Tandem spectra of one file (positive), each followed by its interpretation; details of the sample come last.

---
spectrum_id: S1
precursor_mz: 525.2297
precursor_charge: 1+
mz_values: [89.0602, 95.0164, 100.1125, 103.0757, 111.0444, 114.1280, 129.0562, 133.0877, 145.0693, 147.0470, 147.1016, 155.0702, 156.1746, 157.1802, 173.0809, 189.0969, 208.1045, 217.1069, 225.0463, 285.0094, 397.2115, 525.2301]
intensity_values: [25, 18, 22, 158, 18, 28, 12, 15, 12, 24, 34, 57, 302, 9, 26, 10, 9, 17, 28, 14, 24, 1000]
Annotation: Tentative composition C24H38NaO11+. This ion alone may not settle the call. RT 5.7 min.

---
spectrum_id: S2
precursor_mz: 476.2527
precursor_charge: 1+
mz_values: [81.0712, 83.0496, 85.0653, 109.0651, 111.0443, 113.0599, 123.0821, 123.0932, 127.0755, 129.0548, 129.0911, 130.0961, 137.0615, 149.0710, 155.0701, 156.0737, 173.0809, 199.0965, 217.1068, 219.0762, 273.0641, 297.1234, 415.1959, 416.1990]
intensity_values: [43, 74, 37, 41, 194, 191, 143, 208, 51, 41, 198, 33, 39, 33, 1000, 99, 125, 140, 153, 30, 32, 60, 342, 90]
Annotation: Fragments with one fitting formula: 127.0755 C7H11O2+, 113.0599 C6H9O2+, 111.0443 C6H7O2+, 83.0496 C5H7O+. No formula scored well. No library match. RT 5.7 min.

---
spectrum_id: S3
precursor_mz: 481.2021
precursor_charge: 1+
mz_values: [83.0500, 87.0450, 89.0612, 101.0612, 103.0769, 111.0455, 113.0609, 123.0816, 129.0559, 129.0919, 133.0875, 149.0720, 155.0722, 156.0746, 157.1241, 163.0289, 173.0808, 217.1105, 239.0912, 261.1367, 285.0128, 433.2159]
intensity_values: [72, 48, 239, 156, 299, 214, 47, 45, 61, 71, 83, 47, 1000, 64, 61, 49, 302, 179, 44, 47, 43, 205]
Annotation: Fragments with one fitting formula: 129.0919 C7H13O2+, 83.0500 C5H7O+. No formula scored well. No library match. RT 5.7 min.

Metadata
Source: Homo sapiens
Mass spectrometer: Q Exactive
Study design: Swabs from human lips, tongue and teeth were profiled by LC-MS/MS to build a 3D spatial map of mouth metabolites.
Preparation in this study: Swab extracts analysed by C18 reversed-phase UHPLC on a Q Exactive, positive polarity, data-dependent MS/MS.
Sample: material: mouth swab; method: C18 RP-UHPLC, Q Exactive, positive mode
Dataset: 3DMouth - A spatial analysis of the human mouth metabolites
